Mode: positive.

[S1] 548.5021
strong (>30%): 149.0595 [C9H9O2+] 419.3513 [C27H47O3+] 475.4140 [C31H55O3+ loss of C4H11N] 548.5016 [C35H66NO3+ precursor]
medium (5-30%): 107.0494 [C7H7O+] 163.1114 [C11H15O+] 167.0691 531.4743 [C35H63O3+ loss of NH3]
weak (<5%): 205.1221 219.1718
Assignment: [M+NH4]+ of C35H62O3; a weak lead is Irganox 1076, CCCCCCCCCCCCCCCCCCOC(=O)CCc1cc(C(C)(C)C)c(O)c(C(C)(C)C)c1 or something close to it. RT 8.1 min.
Structure candidates for C35H62O3 [M+NH4]+, most likely first: Irganox 1076, CCCCCCCCCCCCCCCCCCOC(=O)CCc1cc(C(C)(C)C)c(O)c(C(C)(C)C)c1 (58%) | octadecyl 3-(2,3-ditert-butyl-4-hydroxyphenyl)propanoate, CCCCCCCCCCCCCCCCCCOC(=O)CCc1ccc(O)c(C(C)(C)C)c1C(C)(C)C (3%) | not listed (39%)

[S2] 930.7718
strong (>30%): 930.7704 [C57H104NO8+ precursor]
medium (5-30%): 601.5150 613.4894 771.6176 [C48H83O7+] 877.7195 895.7328
weak (<5%): 491.3603 601.5375 [C36H73O6+] 602.5138 [C38H68NO4+] 603.5409 615.4880 [C38H65NO5+•] 615.5017 [C39H67O5+] 630.4687 631.4933 [C39H67O6+] 633.4994 755.6255 895.6924 913.7513 [C57H101O8+ loss of NH3]
Assignment: The ion is C57H104NO8+. RT 8.6 min.

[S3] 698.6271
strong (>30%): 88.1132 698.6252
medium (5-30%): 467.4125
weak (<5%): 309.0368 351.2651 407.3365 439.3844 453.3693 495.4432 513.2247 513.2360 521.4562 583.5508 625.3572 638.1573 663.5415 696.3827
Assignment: The ion is C42H84NO6+. RT 8.3 min.

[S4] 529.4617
strong (>30%): 165.0563 221.1162 [C13H17O3+] 259.1689 [C17H23O2+] 529.4644 [C35H61O3+ precursor]
medium (5-30%): 147.0418 203.1071 [C13H15O2+] 221.1247 259.1898 473.4016 [C31H53O3+ loss of C4H8]
weak (<5%): 119.0490 [C8H7O+]
Assignment: The ion is C35H61O3+. RT 8.4 min.

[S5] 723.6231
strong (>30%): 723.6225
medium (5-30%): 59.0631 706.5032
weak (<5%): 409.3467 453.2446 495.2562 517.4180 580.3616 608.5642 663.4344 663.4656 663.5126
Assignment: The ion is C43H83N2O6+. This ion alone may not settle the call. RT 8.8 min.

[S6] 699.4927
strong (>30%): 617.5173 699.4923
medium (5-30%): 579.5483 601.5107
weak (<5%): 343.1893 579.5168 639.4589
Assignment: The ion is C37H73NaO8P+. This scan alone may not settle the call. RT 7.9 min.

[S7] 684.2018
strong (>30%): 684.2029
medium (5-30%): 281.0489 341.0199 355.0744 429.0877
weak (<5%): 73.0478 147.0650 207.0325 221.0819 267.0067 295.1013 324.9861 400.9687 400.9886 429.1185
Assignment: Likely siloxane background ion. RT 8.0 min.

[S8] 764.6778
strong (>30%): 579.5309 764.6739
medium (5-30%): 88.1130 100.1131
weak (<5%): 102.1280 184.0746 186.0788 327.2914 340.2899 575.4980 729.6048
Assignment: By mass alone: 102.1280 C6H16N+, 88.1130 C5H14N+. RT 8.7 min.

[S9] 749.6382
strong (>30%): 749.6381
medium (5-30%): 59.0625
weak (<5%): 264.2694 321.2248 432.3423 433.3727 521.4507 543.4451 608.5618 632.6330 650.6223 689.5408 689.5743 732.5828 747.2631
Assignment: The ion is C45H85N2O6+. This ion alone may not settle the call. RT 8.9 min.

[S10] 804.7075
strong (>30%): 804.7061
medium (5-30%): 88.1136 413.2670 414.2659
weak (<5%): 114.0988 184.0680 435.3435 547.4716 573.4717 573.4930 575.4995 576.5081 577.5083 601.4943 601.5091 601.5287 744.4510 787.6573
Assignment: Tentative composition C50H94NO6+. RT 8.9 min.

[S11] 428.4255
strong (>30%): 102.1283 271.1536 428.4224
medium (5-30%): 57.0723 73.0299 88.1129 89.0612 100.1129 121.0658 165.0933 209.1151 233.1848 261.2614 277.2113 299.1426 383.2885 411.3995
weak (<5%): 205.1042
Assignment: By mass alone: 102.1283 C6H16N+, 100.1129 C6H14N+, 88.1129 C5H14N+. RT 8.5 min.

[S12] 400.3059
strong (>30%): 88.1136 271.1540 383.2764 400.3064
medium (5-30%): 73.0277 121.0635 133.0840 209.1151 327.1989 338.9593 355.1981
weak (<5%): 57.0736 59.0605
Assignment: Tentative composition C22H42NO5+. The call may need more than this one scan. RT 7.9 min.

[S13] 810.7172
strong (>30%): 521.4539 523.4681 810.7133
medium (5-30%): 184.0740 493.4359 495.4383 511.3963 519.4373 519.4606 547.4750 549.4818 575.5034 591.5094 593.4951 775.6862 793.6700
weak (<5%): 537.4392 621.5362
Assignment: Tentative composition C49H96NO7+. The call may need more than this one scan. RT 8.7 min.

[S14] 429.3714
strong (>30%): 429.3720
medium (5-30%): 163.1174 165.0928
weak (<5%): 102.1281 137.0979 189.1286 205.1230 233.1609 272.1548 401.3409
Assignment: Tentative composition C29H49O2+. The call may need more than this one scan. RT 8.0 min.

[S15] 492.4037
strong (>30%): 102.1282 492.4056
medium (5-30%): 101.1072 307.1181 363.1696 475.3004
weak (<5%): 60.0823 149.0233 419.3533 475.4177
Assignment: Tentative formulas, best first: C30H54NO4+ (45% of fragment height). Top candidate: [M+H]+ of C30H53NO4. Assuming C30H54NO4+: main product ions: 419.3533 C27H47O3+, 102.1282 C6H16N+. RT 8.2 min.

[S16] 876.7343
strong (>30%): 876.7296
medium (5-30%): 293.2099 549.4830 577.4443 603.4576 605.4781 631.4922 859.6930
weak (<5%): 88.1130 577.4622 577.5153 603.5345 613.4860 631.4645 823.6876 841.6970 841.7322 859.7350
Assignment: The ion is C53H98NO8+. RT 8.6 min.

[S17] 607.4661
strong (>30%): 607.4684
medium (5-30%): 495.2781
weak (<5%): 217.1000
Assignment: Tentative composition C35H68KO5+. This ion alone may not settle the call. RT 7.9 min.

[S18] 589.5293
strong (>30%): 59.0613 [C2H7N2+]
medium (5-30%): 59.0689 467.3599
Assignment: Tentative composition C37H69N2O3+. This ion alone may not settle the call. RT 8.2 min.

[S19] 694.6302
strong (>30%): 579.5334 [C37H71O4+]
medium (5-30%): 100.1131 634.4811 694.6314 [C43H84NO5+ precursor]
weak (<5%): 321.2075 322.2113
Assignment: Tentative composition C43H84NO5+. RT 7.9 min.

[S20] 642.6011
strong (>30%): 607.5647 [C39H75O4+ loss of H2O + NH3]
medium (5-30%): 341.3043 [C21H41O3+] 642.6017 [C39H80NO5+ precursor]
weak (<5%): 625.5779
Assignment: Tentative composition C39H80NO5+. RT 8.8 min.

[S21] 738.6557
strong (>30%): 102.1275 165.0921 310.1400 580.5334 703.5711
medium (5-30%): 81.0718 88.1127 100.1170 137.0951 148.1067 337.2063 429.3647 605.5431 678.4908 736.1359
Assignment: By mass alone: 102.1275 C6H16N+, 88.1127 C5H14N+. RT 8.4 min.

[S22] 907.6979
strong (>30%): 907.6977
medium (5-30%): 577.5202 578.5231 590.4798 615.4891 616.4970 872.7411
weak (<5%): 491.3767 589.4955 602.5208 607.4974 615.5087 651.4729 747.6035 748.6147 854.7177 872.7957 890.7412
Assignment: The ion is C55H96NaO8+. This ion alone may not settle the call. RT 8.7 min.

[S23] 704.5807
strong (>30%): 704.5804 [C43H78NO6+ precursor]
medium (5-30%): 405.3005 [C25H41O4+] 407.3140 [C25H43O4+] 409.3308 [C25H45O4+] 599.5024 [C39H67O4+] 687.5505
weak (<5%): 261.2217 [C18H29O+] 263.2370 [C18H31O+] 265.2538 339.2910 [C21H39O3+] 433.3293 487.3815 517.4189 519.4524 525.4696 [C36H61O2+] 571.4773 619.5270 669.5444 [C43H73O5+ loss of H2O + NH3]
Assignment: Likely formula C43H74O6 ([M+NH4]+, ion C43H78NO6+). RT 8.3 min.

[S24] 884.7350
strong (>30%): 884.7230
medium (5-30%): 573.4911 [C37H65O4+] 587.4626 589.4850 [C37H65O5+] 599.5024 [C39H67O4+] 613.4815 [C39H65O5+] 867.7014
weak (<5%): 547.4714 [C35H63O4+] 563.4750 571.4749 [C37H63O4+] 585.4554 597.4863 [C39H65O4+] 601.5170 [C39H69O4+] 611.4347 611.4685 [C39H63O5+] 796.6037 849.7037 867.7708
Assignment: Likely formula C55H94O7 ([M+NH4]+, ion C55H98NO7+). RT 8.8 min.

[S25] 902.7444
strong (>30%): 629.4740 902.7483 [C55H100NO8+ precursor]
medium (5-30%): 293.2098 [C18H29O3+] 575.5004 [C37H67O4+] 577.5270 603.5372 [C39H71O4+] 605.4744 [C37H65O6+] 605.4896 867.7104 [C55H95O7+ loss of H2O + NH3] 885.7181 [C55H97O8+ loss of NH3]
weak (<5%): 88.1107 549.4905 575.5449 603.4578 603.4864 631.5022 842.5801 867.7381
Assignment: The ion is C55H100NO8+. Class: Glycerolipids. RT 8.7 min.

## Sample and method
Study design: Study of how chronic exercise training and an acute exercise session affect metabolic risk factors and adipose tissue in overweight adults. Adipose tissue was sampled before and one hour after a 1 h exercise session. Pooled plasma, lipid standards and experiment pools serve as controls.
Run type: pooled QC
Method: QTOF positive mode
Project: Metabolomics Workbench ST000777 - GNPS - Metabolic Adaptations to Chronic and Acute Exercise in Overweight Adults (ATX-Study) preliminary data
MassIVE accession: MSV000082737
